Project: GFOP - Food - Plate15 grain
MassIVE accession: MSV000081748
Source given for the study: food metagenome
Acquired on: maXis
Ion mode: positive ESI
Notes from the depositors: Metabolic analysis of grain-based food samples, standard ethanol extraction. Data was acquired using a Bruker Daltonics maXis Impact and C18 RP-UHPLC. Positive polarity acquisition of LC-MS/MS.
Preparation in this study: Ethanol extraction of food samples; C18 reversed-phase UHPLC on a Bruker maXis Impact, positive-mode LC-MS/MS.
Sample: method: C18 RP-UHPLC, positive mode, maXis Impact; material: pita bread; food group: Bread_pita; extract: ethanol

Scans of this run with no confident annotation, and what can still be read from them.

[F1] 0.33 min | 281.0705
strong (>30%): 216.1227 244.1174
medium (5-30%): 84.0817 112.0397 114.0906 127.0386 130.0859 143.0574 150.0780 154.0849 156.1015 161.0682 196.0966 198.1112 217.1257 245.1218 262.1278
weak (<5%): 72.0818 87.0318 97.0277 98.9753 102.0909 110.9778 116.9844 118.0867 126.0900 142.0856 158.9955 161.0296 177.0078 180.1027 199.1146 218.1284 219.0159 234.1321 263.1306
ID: Low-mass fragments fit 127.0386 C6H7O3+, 112.0397 C5H6NO2+.

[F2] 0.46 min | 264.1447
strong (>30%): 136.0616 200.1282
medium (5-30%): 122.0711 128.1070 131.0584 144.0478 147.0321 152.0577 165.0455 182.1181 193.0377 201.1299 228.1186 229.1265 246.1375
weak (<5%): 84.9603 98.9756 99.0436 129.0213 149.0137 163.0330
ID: Best ion formula, uncertain: C11H22NO6+. The call may need more than this one scan.

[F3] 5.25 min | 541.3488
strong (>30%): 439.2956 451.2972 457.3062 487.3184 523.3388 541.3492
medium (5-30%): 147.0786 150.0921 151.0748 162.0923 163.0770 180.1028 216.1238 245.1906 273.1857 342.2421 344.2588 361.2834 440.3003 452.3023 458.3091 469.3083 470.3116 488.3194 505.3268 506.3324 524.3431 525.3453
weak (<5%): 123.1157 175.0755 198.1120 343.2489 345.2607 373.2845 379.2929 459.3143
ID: Ion C28H49N2O8+, likely [M+H]+ of C28H48N2O8; structure open.
Assigned peaks: 541.3492 C28H49N2O8+ precursor; 523.3388 C28H47N2O7+ loss of H2O; 505.3268 C28H45N2O6+ loss of 2 H2O; 457.3062 C27H41N2O4+ loss of CH8O4; 439.2956 C27H39N2O3+; 361.2834 C22H37N2O2+; 344.2588 C22H34NO2+; 245.1906 C17H25O+; 175.0755 C11H11O2+; 151.0748 C9H11O2+; 150.0921 C9H12NO+

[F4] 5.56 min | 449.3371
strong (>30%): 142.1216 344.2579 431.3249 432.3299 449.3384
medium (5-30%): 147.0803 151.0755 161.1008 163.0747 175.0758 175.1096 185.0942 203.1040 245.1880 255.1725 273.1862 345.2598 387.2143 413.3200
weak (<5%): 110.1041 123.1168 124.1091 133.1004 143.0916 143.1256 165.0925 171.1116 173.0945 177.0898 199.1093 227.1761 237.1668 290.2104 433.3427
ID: Ion C26H45N2O4+, likely [M+H]+ of C26H44N2O4; structure open.
Assigned peaks: 449.3384 C26H45N2O4+ precursor; 431.3249 C26H43N2O3+ loss of H2O; 344.2579 C22H34NO2+; 227.1761 C12H23N2O2+; 177.0898 C11H13O2+; 175.0758 C11H11O2+; 171.1116 C8H15N2O2+; 163.0747 C10H11O2+; 151.0755 C9H11O2+; 147.0803 C10H11O+; 142.1216 C8H16NO+

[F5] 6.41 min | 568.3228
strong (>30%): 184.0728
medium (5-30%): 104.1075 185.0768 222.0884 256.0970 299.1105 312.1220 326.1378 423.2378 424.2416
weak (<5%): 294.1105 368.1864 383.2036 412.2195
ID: Tentatively the lipid PC 18:1;O2 (C26H50NO10P, [M+H]+).
Assigned peaks: 423.2378 C23H35O7+; 312.1220 C18H18NO4+; 256.0970 C15H14NO3+; 222.0884 C8H17NO4P+; 184.0728 C5H15NO4P+; 104.1075 C5H14NO+

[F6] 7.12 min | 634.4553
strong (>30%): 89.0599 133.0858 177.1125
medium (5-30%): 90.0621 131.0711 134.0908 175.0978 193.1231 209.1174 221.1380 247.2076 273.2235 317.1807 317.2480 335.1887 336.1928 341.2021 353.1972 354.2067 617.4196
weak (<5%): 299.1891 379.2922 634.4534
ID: Low-mass fragments fit 133.0858 C6H13O3+, 89.0599 C4H9O2+. Commonly read as 133.0858 (polyethylene glycol unit), 89.0599 (polyethylene glycol unit), though other structures fit. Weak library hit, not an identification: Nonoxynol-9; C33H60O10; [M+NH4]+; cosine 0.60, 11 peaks.

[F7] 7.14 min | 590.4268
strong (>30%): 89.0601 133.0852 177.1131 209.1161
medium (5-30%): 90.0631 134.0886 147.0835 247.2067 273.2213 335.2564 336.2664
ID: [M+NH4]+ of C31H56O9; best candidate, uncertain: CCCCCCCCCc1ccc(OCCOCCOCCOCCOCCOCCOCCOCCO)cc1.
Possible structures for C31H56O9 [M+NH4]+ (probability): CCCCCCCCCc1ccc(OCCOCCOCCOCCOCCOCCOCCOCCO)cc1: 0.61; not listed: 0.39
Assigned peaks: 336.2664 C21H36O3+•; 273.2213 C19H29O+; 209.1161 C12H17O3+

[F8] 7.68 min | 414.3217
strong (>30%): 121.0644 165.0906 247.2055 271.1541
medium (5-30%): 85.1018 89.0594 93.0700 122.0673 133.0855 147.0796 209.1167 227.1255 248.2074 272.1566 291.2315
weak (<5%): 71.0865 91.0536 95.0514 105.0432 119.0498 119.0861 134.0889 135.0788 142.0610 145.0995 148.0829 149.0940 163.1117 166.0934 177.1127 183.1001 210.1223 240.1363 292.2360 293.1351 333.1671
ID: Ion C23H44NO5+, likely [M+NH4]+ of C23H40O5; structure open.
Possible structures for C23H40O5 [M+NH4]+ (probability): CCCCCCC(C)(C)c1ccc(OCCOCCOCCOCCO)cc1: 0.30; not listed: 0.70
Assigned peaks: 271.1541 C14H23O5+; 209.1167 C12H17O3+; 165.0906 C10H13O2+; 147.0796 C10H11O+; 121.0644 C8H9O+; 93.0700 C7H9+; 85.1018 C6H13+

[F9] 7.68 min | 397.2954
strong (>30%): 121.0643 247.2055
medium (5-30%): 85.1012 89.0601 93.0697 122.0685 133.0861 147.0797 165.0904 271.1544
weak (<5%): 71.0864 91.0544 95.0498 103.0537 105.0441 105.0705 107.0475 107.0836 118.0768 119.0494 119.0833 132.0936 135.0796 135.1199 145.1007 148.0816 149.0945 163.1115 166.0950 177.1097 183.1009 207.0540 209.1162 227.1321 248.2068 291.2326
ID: [M+H]+ of C23H40O5; a weak lead is nonoxynol 4, CCCCCCCCCc1ccc(OCCOCCOCCOCCO)cc1 or something close to it.
Possible structures for C23H40O5 [M+H]+ (probability): CCCCCCC(C)(C)c1ccc(OCCOCCOCCOCCO)cc1: 0.25; nonoxynol 4, CCCCCCCCCc1ccc(OCCOCCOCCOCCO)cc1: 0.19; not listed: 0.56
Assigned peaks: 271.1544 C14H23O5+; 247.2055 C17H27O+; 209.1162 C12H17O3+; 165.0904 C10H13O2+; 163.1115 C11H15O+; 147.0797 C10H11O+; 121.0643 C8H9O+; 103.0537 C8H7+; 93.0697 C7H9+; 85.1012 C6H13+

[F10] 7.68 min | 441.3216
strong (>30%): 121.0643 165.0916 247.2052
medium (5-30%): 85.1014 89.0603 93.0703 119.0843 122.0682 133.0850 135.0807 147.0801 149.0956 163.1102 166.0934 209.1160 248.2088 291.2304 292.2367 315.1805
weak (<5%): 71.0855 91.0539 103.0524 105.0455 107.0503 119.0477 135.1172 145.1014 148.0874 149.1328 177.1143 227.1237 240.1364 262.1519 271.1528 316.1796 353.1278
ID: [M+H]+ of C25H44O6; a weak lead is CCCCCCCCCc1ccc(OCCOCCOCCOCCOCCO)cc1 or something close to it. Class: Benzene and substituted derivatives.
Possible structures for C25H44O6 [M+H]+ (probability): CCCCCCC(C)(C)c1ccc(OCCOCCOCCOCCOCCO)cc1: 0.23; CCCCCCCCCc1ccc(OCCOCCOCCOCCOCCO)cc1: 0.22; not listed: 0.55
Assigned peaks: 315.1805 C16H27O6+; 247.2052 C17H27O+; 209.1160 C12H17O3+; 165.0916 C10H13O2+; 149.0956 C10H13O+; 147.0801 C10H11O+; 135.0807 C9H11O+; 121.0643 C8H9O+; 93.0703 C7H9+; 91.0539 C7H7+; 85.1014 C6H13+; 71.0855 C5H11+

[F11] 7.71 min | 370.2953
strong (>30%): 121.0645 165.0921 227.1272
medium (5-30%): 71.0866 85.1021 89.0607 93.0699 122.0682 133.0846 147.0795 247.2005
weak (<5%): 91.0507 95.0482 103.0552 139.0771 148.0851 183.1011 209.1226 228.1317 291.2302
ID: Best ion formula, uncertain: C21H40NO4+. The call may need more than this one scan.
Assigned peaks: 227.1272 C12H19O4+; 147.0795 C10H11O+; 121.0645 C8H9O+; 93.0699 C7H9+

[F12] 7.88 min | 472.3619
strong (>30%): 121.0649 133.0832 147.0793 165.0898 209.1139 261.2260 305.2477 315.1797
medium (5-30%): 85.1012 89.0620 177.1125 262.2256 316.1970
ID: Low-mass fragments fit 121.0649 C8H9O+, 85.1012 C6H13+.

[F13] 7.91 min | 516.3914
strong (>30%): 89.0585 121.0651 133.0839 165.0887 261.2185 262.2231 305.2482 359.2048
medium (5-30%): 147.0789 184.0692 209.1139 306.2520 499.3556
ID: Composition C28H54NO7+; not identified further. A better scan would help confirm this. Much of the strong signal is not assigned to this ion.
